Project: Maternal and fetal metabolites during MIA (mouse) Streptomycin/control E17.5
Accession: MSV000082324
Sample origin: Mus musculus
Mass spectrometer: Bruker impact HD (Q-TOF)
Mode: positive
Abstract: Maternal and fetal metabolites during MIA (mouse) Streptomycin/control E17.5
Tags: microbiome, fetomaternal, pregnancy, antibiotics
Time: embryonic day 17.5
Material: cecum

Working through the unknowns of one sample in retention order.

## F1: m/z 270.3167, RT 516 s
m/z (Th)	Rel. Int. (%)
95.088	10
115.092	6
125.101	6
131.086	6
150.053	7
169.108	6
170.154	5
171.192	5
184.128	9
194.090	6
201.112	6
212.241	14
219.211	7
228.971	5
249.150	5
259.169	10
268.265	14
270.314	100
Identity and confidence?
Unassigned.

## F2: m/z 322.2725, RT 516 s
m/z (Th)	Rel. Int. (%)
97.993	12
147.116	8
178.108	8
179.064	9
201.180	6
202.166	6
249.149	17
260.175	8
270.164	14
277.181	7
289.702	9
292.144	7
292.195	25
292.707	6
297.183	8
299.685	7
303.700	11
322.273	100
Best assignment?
Ion formula probably C18H37NNaO2+. Another ion of the same compound would help confirm this.

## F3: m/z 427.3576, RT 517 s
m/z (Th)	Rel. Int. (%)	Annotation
95.084	11
109.101	11	C8H13+
133.103	16
135.116	16	C10H15+
147.117	15	C11H15+
149.132	14
161.132	17	C12H17+
175.149	16	C13H19+
177.163	47
191.178	16
203.178	13
215.178	11
219.174	13	C15H23O+
327.270	10
409.348	81	C29H45O+
410.349	11
425.338	12
427.357	100	C29H47O2+ (precursor)
Annotation?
Composition C29H47O2+; not identified further. A better scan would help confirm this.

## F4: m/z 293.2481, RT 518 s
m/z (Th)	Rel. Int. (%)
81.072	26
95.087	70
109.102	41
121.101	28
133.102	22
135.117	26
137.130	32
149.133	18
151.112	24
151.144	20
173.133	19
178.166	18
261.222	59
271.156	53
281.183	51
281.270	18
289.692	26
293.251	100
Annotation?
Mass differences fit CH4O to 261.222. Small ions: 151.112 C10H15O+, 149.133 C11H17+, 135.117 C10H15+, 121.101 C9H13+.

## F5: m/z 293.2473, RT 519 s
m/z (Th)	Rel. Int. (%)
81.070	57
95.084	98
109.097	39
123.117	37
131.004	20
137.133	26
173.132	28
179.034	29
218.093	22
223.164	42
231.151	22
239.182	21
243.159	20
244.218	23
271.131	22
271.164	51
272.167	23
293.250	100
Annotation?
Small ions: 137.133 C10H17+, 123.117 C9H15+, 81.070 C6H9+.

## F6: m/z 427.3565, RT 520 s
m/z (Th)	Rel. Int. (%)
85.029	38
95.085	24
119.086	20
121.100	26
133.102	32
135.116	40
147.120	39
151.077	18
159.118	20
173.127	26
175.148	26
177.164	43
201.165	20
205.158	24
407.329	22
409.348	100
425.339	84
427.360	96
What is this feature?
Small ions: 119.086 C9H11+, 85.029 C4H5O2+.

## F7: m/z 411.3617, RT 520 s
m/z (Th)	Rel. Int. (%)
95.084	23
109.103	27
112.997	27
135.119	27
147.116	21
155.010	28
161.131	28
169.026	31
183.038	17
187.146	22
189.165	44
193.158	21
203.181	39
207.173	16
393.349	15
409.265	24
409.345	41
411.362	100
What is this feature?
Composition C29H47O+; not identified further.

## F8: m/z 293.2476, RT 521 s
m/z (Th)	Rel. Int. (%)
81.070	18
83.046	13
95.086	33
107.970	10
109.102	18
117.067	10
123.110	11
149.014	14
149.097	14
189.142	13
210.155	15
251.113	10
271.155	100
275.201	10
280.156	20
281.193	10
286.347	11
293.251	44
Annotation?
Ion formula probably C19H33O2+. Some main peaks are unassigned, so the spectrum may be mixed.

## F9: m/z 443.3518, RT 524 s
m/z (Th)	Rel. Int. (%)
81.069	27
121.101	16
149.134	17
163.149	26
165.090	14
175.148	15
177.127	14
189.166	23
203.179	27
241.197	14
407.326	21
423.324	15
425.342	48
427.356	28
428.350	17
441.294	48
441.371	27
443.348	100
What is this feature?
Mass differences fit H2O to 425.342. Small ions: 163.149 C12H19+, 121.101 C9H13+, 81.069 C6H9+.

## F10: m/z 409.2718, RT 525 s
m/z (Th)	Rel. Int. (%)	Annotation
83.087	4
95.086	4
97.101	7	C7H13+
113.000	39	CH6O4P+
125.134	3
169.026	100	C4H10O5P+
221.224	7
297.278	11	C19H37O2+
298.276	5
407.336	4
409.274	25	C20H42O6P+ (precursor)
Identity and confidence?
Ion formula probably C20H42O6P+.
Ranked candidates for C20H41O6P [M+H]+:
CCCCCCCCCCCCCCCC1OCC(COP(=O)(O)OC)O1 (in silico) 16%
other 84%

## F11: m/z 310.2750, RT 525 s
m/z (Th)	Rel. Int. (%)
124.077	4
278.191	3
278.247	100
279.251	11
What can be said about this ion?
Candidate ion formulas, none certain: C19H36NO2+ (score 0.22, explains 31%).

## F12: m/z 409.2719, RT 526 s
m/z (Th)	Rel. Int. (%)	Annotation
81.071	4	C6H9+
83.087	8
97.102	12	C7H13+
113.000	41	CH6O4P+
123.118	3
125.133	4
133.103	4
147.116	4
169.026	100	C4H10O5P+
170.028	7
215.180	3
221.225	5
297.278	13	C19H37O2+
298.281	7
409.273	27	C20H42O6P+ (precursor)
Which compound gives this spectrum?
Ion formula probably C20H42O6P+.
Ranked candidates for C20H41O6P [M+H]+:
CCCCCCCCCCCCCCCC1OCC(COP(=O)(O)OC)O1 (in silico) 16%
other 84%

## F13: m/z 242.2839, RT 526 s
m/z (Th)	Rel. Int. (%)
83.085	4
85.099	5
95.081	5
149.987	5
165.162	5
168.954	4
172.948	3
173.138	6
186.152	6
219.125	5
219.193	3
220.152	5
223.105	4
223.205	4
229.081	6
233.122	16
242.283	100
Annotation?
Ion formula probably C16H36N+.

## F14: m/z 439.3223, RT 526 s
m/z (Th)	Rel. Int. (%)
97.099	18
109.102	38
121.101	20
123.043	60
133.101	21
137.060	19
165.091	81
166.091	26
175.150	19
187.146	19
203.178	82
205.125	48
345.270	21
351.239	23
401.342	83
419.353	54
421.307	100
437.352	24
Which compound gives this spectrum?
Composition C29H43O3+; not identified further. A better scan would help confirm this. Some main peaks are unassigned, so the spectrum may be mixed.

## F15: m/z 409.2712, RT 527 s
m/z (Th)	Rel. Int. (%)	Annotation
97.102	5	C7H13+
113.000	19	CH6O4P+
169.026	100	C4H10O5P+
170.028	4
221.225	5
297.279	11	C19H37O2+
409.271	22	C20H42O6P+ (precursor)
Annotation?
Ion formula probably C20H42O6P+.
Ranked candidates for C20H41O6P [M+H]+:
CCCCCCCCCCCCCCCC1OCC(COP(=O)(O)OC)O1 (in silico) 16%
other 84%

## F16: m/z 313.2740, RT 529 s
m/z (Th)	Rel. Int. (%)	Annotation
81.070	24	C6H9+
83.086	39	C6H11+
95.086	29	C7H11+
97.102	41	C7H13+
109.101	18	C8H13+
111.117	32	C8H15+
121.102	21	C9H13+
123.117	17	C9H15+
125.133	16	C9H17+
147.117	15	C11H15+
149.132	23	C11H17+
163.149	26
245.226	61	C18H29+
263.236	100
264.241	21
281.248	75	C18H33O2+
282.249	21
313.273	30	C19H37O3+ (precursor)
What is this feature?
Composition C19H37O3+; not identified further.

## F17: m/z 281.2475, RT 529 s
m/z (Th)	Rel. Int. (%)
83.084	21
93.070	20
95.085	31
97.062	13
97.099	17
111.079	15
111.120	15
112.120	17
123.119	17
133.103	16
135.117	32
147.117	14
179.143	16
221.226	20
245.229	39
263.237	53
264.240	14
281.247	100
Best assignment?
Composition C18H33O2+; not identified further.

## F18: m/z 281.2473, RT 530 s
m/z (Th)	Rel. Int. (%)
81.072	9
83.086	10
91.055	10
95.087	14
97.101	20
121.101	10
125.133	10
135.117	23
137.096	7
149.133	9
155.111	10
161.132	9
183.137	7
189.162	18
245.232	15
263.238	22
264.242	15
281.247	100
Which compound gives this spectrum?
Small ions: 149.133 C11H17+, 135.117 C10H15+, 125.133 C9H17+, 121.101 C9H13+, 97.101 C7H13+, 83.086 C6H11+.

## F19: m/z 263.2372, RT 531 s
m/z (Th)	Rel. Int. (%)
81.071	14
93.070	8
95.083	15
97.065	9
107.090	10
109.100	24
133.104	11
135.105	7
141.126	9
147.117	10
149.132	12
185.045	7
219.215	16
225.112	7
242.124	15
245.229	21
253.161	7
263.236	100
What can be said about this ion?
Composition C18H31O+; not identified further.

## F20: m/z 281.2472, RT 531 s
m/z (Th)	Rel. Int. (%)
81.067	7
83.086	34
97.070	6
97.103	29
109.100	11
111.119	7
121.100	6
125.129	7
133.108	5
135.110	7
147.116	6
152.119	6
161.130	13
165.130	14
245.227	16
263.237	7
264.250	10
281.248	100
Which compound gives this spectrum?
Composition C18H33O2+; not identified further.

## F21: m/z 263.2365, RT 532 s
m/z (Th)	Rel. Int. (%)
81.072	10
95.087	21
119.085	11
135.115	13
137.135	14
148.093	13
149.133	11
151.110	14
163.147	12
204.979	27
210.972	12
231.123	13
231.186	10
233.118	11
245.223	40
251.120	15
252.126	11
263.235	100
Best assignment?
Small ions: 119.085 C9H11+.

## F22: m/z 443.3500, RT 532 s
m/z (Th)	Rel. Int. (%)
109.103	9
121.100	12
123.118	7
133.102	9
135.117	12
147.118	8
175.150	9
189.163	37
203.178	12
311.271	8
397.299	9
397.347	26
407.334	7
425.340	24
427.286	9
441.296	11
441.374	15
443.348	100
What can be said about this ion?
Mass differences fit H2O to 425.340. Small ions: 135.117 C10H15+.

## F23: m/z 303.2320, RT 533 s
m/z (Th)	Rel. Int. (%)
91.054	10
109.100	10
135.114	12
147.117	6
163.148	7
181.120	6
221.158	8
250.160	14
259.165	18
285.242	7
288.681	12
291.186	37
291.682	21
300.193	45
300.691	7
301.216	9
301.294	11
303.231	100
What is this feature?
Ion formula probably C20H31O2+. Some main peaks are unassigned, so the spectrum may be mixed.

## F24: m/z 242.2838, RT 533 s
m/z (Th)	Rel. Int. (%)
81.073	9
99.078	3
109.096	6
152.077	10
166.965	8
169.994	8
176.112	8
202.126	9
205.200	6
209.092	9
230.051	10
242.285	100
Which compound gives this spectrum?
Ion formula probably C16H36N+.

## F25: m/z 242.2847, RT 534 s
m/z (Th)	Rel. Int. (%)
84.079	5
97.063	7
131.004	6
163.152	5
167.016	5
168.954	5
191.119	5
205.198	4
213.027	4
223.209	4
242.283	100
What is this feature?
Ion formula probably C16H36N+. A better scan would help confirm this.
